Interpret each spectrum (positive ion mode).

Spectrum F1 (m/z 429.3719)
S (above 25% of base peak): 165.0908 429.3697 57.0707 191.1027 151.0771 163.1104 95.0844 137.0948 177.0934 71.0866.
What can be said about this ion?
Tentative composition C29H49O2+. RT 26.8 min.

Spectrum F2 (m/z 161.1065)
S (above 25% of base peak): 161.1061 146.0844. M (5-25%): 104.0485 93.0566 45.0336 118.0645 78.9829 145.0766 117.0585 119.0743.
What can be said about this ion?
Tentative composition C10H13N2+. A better scan would help confirm this. RT 26.8 min.

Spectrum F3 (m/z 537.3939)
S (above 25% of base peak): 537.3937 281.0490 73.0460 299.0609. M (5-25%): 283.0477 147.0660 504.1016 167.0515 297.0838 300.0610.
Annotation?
By mass alone: 147.0660 C7H7N4+. Formula: undetermined. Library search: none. RT 26.8 min.

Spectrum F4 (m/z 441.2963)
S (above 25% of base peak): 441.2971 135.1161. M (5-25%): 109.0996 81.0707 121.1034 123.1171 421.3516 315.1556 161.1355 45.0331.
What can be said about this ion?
[M+Na]+ of C26H42O4; best candidate, uncertain: Maxacalcitol, C=C1C(=CC=C2CCCC3(C)C2CCC3C(C)OCCC(C)(C)O)CC(O)CC1O. RT 26.8 min.

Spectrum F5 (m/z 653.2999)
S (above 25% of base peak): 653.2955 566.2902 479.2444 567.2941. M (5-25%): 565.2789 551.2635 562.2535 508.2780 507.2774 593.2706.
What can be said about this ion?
Formula: undetermined. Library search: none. RT 26.9 min.

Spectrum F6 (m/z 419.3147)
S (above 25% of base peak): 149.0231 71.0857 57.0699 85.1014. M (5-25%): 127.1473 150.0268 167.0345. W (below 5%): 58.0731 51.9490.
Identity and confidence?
Formula candidates: C26H43O4+, score 0.70. If right, neutral C26H42O4, [M+H]+. Under C26H43O4+: main product ions: 149.0231 C8H5O3+, 127.1473 C9H19+, 85.1014 C6H13+, 71.0857 C5H11+, 57.0699 C4H9+. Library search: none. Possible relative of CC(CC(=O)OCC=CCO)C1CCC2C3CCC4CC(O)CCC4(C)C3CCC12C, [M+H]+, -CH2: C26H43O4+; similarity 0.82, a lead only. RT 26.9 min.

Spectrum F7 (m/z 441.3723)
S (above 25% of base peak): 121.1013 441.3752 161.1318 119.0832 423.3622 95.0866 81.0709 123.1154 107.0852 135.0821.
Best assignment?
Composition C30H49O2+; not identified further. RT 26.9 min.

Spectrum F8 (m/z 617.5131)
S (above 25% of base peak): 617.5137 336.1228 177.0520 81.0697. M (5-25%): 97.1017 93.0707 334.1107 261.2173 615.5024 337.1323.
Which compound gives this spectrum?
Composition C39H69O5+; not identified further. A better scan would help confirm this. RT 26.9 min.

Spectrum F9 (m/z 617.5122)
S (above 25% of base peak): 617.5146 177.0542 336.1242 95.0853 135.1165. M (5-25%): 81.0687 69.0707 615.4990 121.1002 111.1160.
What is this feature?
Tentative composition C39H69O5+. RT 26.9 min.

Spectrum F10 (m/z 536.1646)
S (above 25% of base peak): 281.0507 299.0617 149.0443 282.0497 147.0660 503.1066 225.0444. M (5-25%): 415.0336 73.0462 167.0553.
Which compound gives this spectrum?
By mass alone: 149.0443 C5H9O5+, 147.0660 C7H7N4+. Formula: undetermined. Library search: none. RT 26.9 min.

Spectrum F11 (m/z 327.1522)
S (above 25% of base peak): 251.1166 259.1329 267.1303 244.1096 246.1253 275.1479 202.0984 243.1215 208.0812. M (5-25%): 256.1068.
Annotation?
Tentative composition C19H23N2OS+. A better scan would help confirm this. RT 26.9 min.

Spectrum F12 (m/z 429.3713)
S (above 25% of base peak): 165.0909 [C10H13O2+] 57.0700 [C4H9+] 429.3727 [C29H49O2+ (precursor)]. M (5-25%): 191.1071 [C12H15O2+] 149.0955 [C10H13O+] 137.0966 [C9H13O+] 121.1021 163.1117 [C11H15O+] 135.0802 [C9H11O+] 177.0898 [C11H13O2+].
Which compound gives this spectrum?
Composition C29H49O2+; not identified further. A better scan would help confirm this. Estimated probability 0.97. RT 26.9 min.

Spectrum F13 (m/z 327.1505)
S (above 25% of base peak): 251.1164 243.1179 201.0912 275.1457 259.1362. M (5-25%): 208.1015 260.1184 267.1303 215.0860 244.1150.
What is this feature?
Reads as calcium adduct ion (CaC13H27N4OS+). Estimated probability 0.53. RT 26.9 min.

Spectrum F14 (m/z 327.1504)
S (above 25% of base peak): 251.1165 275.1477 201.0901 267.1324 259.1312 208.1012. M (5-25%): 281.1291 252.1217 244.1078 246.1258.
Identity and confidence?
Reads as calcium adduct ion (CaC13H27N4OS+). Estimated probability 0.53. RT 26.9 min.

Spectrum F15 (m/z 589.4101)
S (above 25% of base peak): 177.0537 [C10H9O3+]. M (5-25%): 145.0278 [C9H5O2+] 589.4084 [C35H57O7+ (precursor)] 178.0576 117.0332 [C8H5O+]. W (below 5%): 123.1173 [C9H15+] 177.0762 [C7H13O5+] 97.1026 147.0338 89.0395.
Annotation?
Tentative composition C35H57O7+. Estimated probability 0.80. RT 26.9 min.

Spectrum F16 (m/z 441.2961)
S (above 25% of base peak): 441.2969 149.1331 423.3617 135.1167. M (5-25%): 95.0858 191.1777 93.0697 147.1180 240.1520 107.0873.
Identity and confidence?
Tentative composition C26H42NaO4+. A better scan would help confirm this. RT 26.9 min.

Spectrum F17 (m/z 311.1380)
S (above 25% of base peak): 251.1181 [C16H15N2O+ loss of C2H4O2] 244.1048 275.1481. M (5-25%): 259.1284 71.0856 [C5H11+] 252.1190 201.0895 [C13H13O2+] 209.1059 [C14H13N2+] 243.1219 57.0693 [C4H9+].
Annotation?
C18H19N2O3+; most likely C18H18N2O3 as [M+H]+. No structure assigned. Estimated probability 0.80. RT 26.9 min.

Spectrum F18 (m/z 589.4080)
S (above 25% of base peak): 177.0534 [C10H9O3+]. M (5-25%): 145.0294 589.4126 [C35H57O7+ (precursor)] 178.0570. W (below 5%): 89.0388 83.0849 117.0315 177.0890 57.0714 195.0658.
Best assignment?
Tentative composition C35H57O7+. A better scan would help confirm this. Estimated probability 0.88. RT 26.9 min.

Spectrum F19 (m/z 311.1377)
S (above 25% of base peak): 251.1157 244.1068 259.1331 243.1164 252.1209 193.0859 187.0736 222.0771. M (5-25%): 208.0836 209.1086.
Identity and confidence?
C18H19N2O3+; most likely C18H18N2O3 as [M+H]+. No structure assigned. RT 26.9 min.

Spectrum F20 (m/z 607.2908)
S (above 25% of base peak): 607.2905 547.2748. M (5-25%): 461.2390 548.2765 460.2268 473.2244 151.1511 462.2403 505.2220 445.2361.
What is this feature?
Tentative composition C36H39N4O5+. A better scan would help confirm this. RT 26.9 min.

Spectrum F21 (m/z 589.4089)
S (above 25% of base peak): 177.0541 [C10H9O3+]. M (5-25%): 589.4102 [C35H57O7+ (precursor)] 145.0283 [C9H5O2+] 178.0579. W (below 5%): 117.0339 [C8H5O+] 146.0319.
Which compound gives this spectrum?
Tentative composition C35H57O7+. Estimated probability 0.90. RT 27.0 min.

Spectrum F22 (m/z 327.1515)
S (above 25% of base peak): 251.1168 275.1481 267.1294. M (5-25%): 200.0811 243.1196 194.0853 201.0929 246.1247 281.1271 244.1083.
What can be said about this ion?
Reads as calcium adduct ion (CaC13H27N4OS+). Estimated probability 0.53. RT 27.0 min.

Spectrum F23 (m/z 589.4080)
S (above 25% of base peak): 177.0541 [C10H9O3+]. M (5-25%): 145.0282 [C9H5O2+] 589.4094 [C35H57O7+ (precursor)] 178.0577. W (below 5%): 117.0322 195.0650 146.0311.
What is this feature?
Tentative composition C35H57O7+. Estimated probability 0.80. RT 27.0 min.

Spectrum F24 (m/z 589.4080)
S (above 25% of base peak): 177.0543 [C10H9O3+]. M (5-25%): 145.0283 [C9H5O2+] 589.4106 [C35H57O7+ (precursor)] 178.0586. W (below 5%): 117.0341 146.0311 195.0664 149.0586 57.0697.
Annotation?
Tentative composition C35H57O7+. Estimated probability 0.80. RT 27.0 min.

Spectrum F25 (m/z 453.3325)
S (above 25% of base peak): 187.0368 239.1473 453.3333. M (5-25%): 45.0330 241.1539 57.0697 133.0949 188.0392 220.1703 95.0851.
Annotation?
Tentative composition C30H45O3+. A better scan would help confirm this. Some main peaks are unassigned, so the spectrum may be mixed. RT 27.0 min.

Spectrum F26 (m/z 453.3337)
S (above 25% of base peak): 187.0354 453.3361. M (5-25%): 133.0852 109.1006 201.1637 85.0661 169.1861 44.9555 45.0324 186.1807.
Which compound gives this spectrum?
Tentative composition C30H45O3+. A better scan would help confirm this. Some main peaks are unassigned, so the spectrum may be mixed. RT 27.0 min.

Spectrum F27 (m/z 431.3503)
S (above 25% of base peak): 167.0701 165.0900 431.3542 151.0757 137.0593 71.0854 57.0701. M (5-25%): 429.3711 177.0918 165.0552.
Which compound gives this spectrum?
By mass alone: 167.0701 C9H11O3+, 71.0854 C5H11+, 57.0701 C4H9+. Formula: undetermined. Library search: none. RT 27.0 min.

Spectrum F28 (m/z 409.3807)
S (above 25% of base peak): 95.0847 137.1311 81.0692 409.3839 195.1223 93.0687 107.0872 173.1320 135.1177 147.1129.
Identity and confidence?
Composition C30H49+; not identified further. RT 27.0 min.

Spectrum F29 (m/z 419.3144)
S (above 25% of base peak): 149.0231 [C8H5O3+] 71.0864 85.1013 [C6H13+]. M (5-25%): 57.0697 [C4H9+] 127.1489 150.0240. W (below 5%): 150.0692 58.0732 111.0111 57.0837.
Annotation?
C26H43O4+; most likely C26H42O4 as [M+H]+. No structure assigned. A better scan would help confirm this. Estimated probability 0.81. RT 27.1 min.
Chance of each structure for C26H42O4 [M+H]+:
  Diisononyl phthalate, CC(C)CCCCCCOC(=O)c1ccccc1C(=O)OCCCCCCC(C)C, p=26%
  Octyl decyl phthalate, CCCCCCCCCCOC(=O)c1ccccc1C(=O)OCCCCCCCC, p=6%
  Dinonyl phthalate, CCCCCCCCCOC(=O)c1ccccc1C(=O)OCCCCCCCCC, p=4%
  bis(4,5,5-trimethylhexyl) benzene-1,2-dicarboxylate, CC(CCCOC(=O)c1ccccc1C(=O)OCCCC(C)C(C)(C)C)C(C)(C)C, p=3%
  bis(4,5-dimethylheptyl) benzene-1,2-dicarboxylate, CCC(C)C(C)CCCOC(=O)c1ccccc1C(=O)OCCCC(C)C(C)CC, p=3%
  none of these, p=58%

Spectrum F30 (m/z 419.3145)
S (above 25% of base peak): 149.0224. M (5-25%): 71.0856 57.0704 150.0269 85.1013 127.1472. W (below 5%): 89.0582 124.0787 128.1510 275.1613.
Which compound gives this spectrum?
Formula candidates: C26H43O4+, score 0.79. If right, neutral C26H42O4, [M+H]+. Under C26H43O4+: fragments: 149.0224 C8H5O3+, 127.1472 C9H19+, 85.1013 C6H13+, 71.0856 C5H11+, 57.0704 C4H9+. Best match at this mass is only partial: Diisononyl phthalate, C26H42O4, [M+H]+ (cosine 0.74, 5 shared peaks). RT 27.1 min.

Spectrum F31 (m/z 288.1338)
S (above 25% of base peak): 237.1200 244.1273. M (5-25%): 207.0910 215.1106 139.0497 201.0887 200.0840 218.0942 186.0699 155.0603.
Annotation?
By mass alone: 155.0603 C10H7N2+, 139.0497 C6H7N2O2+. Formula: undetermined. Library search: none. RT 27.1 min.

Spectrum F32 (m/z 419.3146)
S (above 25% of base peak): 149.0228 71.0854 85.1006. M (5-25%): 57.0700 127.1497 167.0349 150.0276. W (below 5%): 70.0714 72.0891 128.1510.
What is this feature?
Formula candidates: C26H43O4+, score 0.78. If right, neutral C26H42O4, [M+H]+. Under C26H43O4+: fragment formulas: 149.0228 C8H5O3+, 85.1006 C6H13+, 71.0854 C5H11+, 57.0700 C4H9+. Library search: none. RT 27.1 min.

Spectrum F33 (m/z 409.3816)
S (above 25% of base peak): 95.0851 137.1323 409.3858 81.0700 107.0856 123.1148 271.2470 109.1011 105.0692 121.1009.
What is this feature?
Formula candidates: C30H49+, score 0.69. Under C30H49+: fragments: 137.1323 C10H17+, 121.1009 C9H13+, 109.1011 C8H13+, 107.0856 C8H11+, 105.0692 C8H9+, 95.0851 C7H11+, 81.0700 C6H9+. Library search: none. RT 27.1 min.

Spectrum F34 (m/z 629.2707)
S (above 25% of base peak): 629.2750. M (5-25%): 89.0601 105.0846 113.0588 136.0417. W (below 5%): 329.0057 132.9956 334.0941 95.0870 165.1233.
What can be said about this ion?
Tentative composition C36H38N4NaO5+. Another ion of the same compound would help confirm this. RT 27.2 min.

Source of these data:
Species: Nepenthes x ventrata
Instrument: Bruker Daltonics maXis series
Treatment: fed Drosophila melanogaster
Method: concentrated injection, positive mode
Material: leaf blade
Time: 72 h
Extract: polar (methanol buffer)
Study: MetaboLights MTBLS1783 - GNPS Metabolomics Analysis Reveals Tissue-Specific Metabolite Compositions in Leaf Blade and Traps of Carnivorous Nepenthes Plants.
